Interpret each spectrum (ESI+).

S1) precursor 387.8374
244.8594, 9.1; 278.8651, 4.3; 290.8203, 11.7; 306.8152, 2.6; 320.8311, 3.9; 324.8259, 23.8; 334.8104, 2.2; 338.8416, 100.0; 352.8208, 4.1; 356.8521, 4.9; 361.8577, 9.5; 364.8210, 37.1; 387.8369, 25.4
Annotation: Likely inorganic or metal-containing ion. Eluted at 1177 s.

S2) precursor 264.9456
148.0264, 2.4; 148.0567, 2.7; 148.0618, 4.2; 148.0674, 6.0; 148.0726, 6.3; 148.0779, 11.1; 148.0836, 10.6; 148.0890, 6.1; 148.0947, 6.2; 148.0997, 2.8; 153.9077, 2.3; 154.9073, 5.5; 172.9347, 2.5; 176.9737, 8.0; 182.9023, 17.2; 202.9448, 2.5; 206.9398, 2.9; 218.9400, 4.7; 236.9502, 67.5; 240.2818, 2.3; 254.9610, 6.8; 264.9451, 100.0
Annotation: Likely inorganic or metal-containing ion. Eluted at 1178 s.

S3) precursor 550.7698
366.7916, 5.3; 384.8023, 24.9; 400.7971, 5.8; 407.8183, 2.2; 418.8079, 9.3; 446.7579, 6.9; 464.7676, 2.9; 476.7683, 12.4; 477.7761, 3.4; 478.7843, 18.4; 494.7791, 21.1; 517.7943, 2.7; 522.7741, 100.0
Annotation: Likely inorganic or metal-containing ion. Eluted at 1178 s.

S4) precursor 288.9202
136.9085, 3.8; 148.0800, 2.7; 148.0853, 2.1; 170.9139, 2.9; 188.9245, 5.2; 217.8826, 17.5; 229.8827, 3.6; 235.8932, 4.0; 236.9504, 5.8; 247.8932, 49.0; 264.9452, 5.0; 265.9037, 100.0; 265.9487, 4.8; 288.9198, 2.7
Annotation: Likely inorganic or metal-containing ion. Eluted at 1179 s.

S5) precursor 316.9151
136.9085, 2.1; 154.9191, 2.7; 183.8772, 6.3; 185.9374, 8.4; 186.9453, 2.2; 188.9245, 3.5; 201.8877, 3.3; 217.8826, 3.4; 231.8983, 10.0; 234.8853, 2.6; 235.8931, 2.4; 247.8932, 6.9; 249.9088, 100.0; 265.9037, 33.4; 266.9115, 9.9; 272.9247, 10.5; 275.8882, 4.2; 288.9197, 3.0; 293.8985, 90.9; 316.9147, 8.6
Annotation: Likely inorganic or metal-containing ion. Eluted at 1179 s.

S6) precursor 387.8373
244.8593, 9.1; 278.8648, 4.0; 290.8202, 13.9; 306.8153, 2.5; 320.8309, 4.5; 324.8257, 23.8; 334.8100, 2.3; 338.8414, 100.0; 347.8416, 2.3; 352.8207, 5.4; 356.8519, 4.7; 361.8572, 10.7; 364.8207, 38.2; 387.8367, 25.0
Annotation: Likely inorganic or metal-containing ion. Eluted at 1180 s.

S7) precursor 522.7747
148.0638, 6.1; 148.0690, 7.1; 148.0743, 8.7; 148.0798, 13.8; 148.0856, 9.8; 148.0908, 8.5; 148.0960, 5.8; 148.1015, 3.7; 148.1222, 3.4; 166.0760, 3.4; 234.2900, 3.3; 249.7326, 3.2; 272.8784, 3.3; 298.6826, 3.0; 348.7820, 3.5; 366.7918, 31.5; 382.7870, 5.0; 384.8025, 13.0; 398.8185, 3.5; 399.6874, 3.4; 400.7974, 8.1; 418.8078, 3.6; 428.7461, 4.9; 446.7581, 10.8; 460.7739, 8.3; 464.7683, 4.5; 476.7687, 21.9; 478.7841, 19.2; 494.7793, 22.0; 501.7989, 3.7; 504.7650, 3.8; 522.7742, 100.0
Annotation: Likely inorganic or metal-containing ion. Eluted at 1180 s.

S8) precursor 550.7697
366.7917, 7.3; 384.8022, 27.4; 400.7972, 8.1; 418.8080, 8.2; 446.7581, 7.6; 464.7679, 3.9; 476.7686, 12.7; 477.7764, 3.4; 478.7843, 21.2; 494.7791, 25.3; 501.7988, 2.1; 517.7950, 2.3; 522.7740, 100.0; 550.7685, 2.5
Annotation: Likely inorganic or metal-containing ion. Eluted at 1181 s.

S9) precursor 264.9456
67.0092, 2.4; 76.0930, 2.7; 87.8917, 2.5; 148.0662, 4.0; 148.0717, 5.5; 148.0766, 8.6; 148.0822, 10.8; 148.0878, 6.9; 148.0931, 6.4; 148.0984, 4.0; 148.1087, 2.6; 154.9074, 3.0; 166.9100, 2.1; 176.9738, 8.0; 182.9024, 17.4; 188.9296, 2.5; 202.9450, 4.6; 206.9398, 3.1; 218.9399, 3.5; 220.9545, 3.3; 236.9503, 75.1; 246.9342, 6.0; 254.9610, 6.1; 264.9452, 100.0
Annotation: Likely inorganic or metal-containing ion. Eluted at 1181 s.

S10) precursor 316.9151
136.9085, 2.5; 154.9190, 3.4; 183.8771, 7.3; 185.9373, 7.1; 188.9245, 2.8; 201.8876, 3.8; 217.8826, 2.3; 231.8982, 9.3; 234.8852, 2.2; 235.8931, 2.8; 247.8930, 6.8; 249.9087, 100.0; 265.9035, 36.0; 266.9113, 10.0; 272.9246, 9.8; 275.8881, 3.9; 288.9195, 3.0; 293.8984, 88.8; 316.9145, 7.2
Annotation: Likely inorganic or metal-containing ion. Eluted at 1182 s.

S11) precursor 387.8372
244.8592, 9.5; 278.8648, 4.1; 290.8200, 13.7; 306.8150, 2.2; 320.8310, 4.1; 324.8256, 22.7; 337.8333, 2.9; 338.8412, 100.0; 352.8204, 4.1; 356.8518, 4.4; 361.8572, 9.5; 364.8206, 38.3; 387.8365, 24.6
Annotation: Likely inorganic or metal-containing ion. Eluted at 1183 s.

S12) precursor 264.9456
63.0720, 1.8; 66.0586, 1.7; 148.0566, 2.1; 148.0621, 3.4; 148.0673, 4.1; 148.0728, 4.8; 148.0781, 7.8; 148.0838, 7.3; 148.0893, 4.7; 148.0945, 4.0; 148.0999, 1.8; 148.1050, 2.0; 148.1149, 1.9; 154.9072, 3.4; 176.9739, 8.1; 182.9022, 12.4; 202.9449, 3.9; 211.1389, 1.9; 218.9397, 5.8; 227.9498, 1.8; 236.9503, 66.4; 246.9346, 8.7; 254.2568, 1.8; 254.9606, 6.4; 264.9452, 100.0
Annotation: Likely inorganic or metal-containing ion. Eluted at 1185 s.

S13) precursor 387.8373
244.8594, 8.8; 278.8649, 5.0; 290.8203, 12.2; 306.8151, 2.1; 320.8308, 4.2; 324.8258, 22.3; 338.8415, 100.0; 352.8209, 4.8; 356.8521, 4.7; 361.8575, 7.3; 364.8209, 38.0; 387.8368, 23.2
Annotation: Likely inorganic or metal-containing ion. Eluted at 1185 s.

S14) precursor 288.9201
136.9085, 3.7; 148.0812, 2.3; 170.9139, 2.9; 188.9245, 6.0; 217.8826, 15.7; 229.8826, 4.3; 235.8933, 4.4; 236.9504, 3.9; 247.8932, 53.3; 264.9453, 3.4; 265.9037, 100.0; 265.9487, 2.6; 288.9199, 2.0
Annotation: Likely inorganic or metal-containing ion. Eluted at 1186 s.

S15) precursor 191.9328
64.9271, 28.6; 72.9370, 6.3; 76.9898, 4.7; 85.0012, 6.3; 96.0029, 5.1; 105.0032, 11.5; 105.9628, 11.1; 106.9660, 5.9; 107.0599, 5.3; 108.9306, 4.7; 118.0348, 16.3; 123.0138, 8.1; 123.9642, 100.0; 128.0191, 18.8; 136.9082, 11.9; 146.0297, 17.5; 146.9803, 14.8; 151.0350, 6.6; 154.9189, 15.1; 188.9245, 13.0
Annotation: Likely inorganic or metal-containing ion. A better scan would help confirm this. Eluted at 1186 s.

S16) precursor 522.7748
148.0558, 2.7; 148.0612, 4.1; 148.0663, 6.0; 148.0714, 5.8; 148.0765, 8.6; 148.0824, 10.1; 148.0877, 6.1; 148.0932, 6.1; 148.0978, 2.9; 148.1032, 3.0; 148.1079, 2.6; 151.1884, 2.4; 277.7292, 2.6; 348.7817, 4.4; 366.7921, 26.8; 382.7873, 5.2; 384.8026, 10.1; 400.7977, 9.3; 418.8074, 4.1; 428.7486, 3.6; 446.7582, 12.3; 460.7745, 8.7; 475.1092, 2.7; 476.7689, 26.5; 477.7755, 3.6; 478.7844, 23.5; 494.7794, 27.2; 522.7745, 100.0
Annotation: Likely inorganic or metal-containing ion. Eluted at 1187 s.

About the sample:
Species: Escherichia coli
MS platform: Orbitrap Fusion Lumos
Preparation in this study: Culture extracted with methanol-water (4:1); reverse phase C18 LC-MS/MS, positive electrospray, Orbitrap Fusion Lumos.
Sample: treatment: untreated; material: bacterial culture; extract: methanol-water (4:1); genotype: expressing Bifidobacterium bile salt hydrolase; bile acid set: unconjugated (CD); strain: BL21(DE3); method: C18 reverse phase, positive ESI, Orbitrap Fusion Lumos
Project: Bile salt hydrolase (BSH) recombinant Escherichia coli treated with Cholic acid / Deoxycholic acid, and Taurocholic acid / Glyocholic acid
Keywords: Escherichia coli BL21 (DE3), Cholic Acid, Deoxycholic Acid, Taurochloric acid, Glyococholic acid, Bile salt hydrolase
